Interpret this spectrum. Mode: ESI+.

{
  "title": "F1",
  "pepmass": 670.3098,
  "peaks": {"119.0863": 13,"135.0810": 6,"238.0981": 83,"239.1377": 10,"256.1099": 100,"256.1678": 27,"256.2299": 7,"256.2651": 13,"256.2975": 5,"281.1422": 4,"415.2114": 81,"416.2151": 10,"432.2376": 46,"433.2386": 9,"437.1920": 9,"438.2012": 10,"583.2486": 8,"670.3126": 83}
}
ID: Low-mass fragments fit 135.0810 C9H11O+, 119.0863 C9H11+. Retention time: 36 s.

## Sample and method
Species: Homo sapiens
Clinical group: healthy control
Method: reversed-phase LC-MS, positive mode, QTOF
Treatment: peak exercise
Material: plasma
Title: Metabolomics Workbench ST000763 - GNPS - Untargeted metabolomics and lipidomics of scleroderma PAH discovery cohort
